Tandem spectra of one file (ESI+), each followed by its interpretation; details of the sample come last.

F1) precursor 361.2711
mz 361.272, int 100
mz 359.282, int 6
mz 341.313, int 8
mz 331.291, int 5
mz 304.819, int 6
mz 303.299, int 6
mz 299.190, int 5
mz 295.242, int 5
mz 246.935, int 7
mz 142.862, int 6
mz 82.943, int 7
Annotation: Ion formula probably C23H37O3+. Possibly formed in the source. Elutes at 5.2 min.

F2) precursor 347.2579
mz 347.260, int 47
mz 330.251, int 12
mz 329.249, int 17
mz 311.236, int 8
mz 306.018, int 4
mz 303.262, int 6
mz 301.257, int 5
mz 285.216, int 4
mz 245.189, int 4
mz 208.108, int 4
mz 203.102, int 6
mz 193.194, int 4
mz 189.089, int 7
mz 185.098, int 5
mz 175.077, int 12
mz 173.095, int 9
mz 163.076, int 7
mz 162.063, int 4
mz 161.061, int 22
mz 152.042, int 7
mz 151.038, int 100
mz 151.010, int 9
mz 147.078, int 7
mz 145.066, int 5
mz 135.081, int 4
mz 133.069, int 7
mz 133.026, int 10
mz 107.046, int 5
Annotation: Tentatively Ginkgolic acid, CCCCCCC=CCCCCCCCc1cccc(O)c1C(=O)O or a related isomer (C22H34O3, [M+H]+). (p = 0.64). Elutes at 4.7 min.
Fragment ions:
  m/z 135.081 C9H11O+
  m/z 145.066 C10H9O+
  m/z 151.038 C8H7O3+
  m/z 161.061 C10H9O2+
  m/z 163.076 C10H11O2+
  m/z 173.095 C12H13O+
  m/z 175.077 C11H11O2+
  m/z 185.098 C13H13O+
  m/z 193.194 C14H25+
  m/z 245.189 C17H25O+
  m/z 311.236 C22H31O+ (loss of 2 H2O)
  m/z 329.249 C22H33O2+ (loss of H2O)
  m/z 347.260 C22H35O3+ precursor
Ranked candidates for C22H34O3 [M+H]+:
  64% Ginkgolic acid, CCCCCCC=CCCCCCCCc1cccc(O)c1C(=O)O
  36% other

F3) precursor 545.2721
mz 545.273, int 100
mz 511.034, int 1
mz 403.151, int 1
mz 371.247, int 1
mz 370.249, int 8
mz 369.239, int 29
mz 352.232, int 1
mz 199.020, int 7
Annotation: Ion C28H42NaO9+, likely [M+Na]+ of C28H42O9; structure open. (p = 0.76). Elutes at 4.7 min.
Fragment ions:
  m/z 369.239 C22H34NaO3+
  m/z 545.273 C28H42NaO9+ precursor

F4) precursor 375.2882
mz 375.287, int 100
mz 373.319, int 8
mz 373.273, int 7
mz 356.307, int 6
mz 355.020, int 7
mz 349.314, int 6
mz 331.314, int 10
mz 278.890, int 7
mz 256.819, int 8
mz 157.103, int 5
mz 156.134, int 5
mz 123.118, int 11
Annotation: Ion formula probably C22H40NaO3+. This ion alone may not settle the call. Elutes at 5.3 min.

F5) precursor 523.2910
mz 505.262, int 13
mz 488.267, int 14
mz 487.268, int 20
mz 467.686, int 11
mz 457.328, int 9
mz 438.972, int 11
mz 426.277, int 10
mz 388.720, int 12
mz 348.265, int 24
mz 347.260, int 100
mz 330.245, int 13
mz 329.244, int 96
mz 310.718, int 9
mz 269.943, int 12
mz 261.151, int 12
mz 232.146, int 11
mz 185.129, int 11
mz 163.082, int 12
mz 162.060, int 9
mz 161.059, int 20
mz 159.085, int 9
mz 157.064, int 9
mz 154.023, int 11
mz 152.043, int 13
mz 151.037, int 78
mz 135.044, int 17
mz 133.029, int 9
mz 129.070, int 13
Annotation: Ion C28H43O9+, likely [M+H]+ of C28H42O9; structure open. This ion alone may not settle the call. (p = 0.73). Elutes at 4.7 min.
Fragment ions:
  m/z 129.070 C10H9+
  m/z 133.029 C8H5O2+
  m/z 135.044 C8H7O2+
  m/z 151.037 C8H7O3+
  m/z 157.064 C11H9O+
  m/z 161.059 C10H9O2+
  m/z 261.151 C16H21O3+
  m/z 329.244 C22H33O2+
  m/z 347.260 C22H35O3+
  m/z 487.268 C28H39O7+ (loss of 2 H2O)

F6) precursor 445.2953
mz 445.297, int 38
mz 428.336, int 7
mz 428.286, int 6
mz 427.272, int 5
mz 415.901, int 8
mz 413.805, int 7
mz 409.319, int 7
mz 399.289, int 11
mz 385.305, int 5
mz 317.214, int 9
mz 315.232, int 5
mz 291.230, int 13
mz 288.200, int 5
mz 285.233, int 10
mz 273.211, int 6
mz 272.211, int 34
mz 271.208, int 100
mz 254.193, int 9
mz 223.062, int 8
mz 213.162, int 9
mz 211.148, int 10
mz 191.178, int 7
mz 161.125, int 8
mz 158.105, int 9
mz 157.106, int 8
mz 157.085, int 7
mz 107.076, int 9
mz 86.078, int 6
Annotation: Ion formula probably C27H41O5+. (p = 0.65). Elutes at 4.6 min.
Fragment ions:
  m/z 157.085 C8H13O3+
  m/z 191.178 C14H23+
  m/z 211.148 C16H19+
  m/z 213.162 C16H21+
  m/z 223.062 C11H11O5+
  m/z 271.208 C19H27O+
  m/z 291.230 C19H31O2+
  m/z 315.232 C21H31O2+
  m/z 317.214 C20H29O3+
  m/z 399.289 C26H39O3+ (loss of CH2O2)
  m/z 445.297 C27H41O5+ precursor
Ranked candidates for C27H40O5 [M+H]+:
  22% CC12CCC3C(CC=C4CC(OC(=O)CCCCCCC(=O)O)CCC43C)C1CCC2=O
  78% other

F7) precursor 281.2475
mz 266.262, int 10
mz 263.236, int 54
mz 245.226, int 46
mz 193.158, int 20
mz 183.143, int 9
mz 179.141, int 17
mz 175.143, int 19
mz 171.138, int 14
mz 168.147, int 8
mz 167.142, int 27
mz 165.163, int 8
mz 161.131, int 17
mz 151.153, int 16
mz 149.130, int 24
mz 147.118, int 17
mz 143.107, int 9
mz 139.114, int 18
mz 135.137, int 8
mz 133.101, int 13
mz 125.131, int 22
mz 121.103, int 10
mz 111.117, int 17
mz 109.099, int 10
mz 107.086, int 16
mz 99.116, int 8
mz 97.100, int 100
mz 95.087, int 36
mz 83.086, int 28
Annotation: Ion C18H33O2+, likely [M+H]+ of C18H32O2; structure open. (p = 0.85). Elutes at 5.3 min.
Fragment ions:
  m/z 83.086 C6H11+
  m/z 95.087 C7H11+
  m/z 97.100 C7H13+
  m/z 99.116 C7H15+
  m/z 107.086 C8H11+
  m/z 111.117 C8H15+
  m/z 121.103 C9H13+
  m/z 125.131 C9H17+
  m/z 133.101 C10H13+
  m/z 139.114 C9H15O+
  m/z 143.107 C8H15O2+
  m/z 147.118 C11H15+
  m/z 165.163 C12H21+
  m/z 167.142 C11H19O+
  m/z 171.138 C10H19O2+
  m/z 193.158 C13H21O+ (loss of C5H12O)
  m/z 245.226 C18H29+ (loss of 2 H2O)
  m/z 263.236 C18H31O+ (loss of H2O)

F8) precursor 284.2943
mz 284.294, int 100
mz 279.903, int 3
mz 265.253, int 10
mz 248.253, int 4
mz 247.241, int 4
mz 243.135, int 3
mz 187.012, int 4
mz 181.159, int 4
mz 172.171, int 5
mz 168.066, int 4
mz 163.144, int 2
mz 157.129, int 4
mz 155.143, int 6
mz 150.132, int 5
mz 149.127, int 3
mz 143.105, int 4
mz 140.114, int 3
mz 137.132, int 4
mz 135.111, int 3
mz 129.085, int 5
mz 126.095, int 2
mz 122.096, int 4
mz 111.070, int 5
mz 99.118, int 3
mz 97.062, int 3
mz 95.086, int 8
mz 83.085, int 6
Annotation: Ion formula probably C18H38NO+. Elutes at 5.5 min.

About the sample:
Species: Homo sapiens
Instrument: maXis
Preparation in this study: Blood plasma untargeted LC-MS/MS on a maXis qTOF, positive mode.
Material: blood plasma
Clinical group: after antibiotics
Method: LC-MS/MS positive mode maXis
Treatment: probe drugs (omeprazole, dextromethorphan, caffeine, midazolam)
Time: 030 min after dosing
Dataset: INN - Drug Metabolism Blood
Keywords: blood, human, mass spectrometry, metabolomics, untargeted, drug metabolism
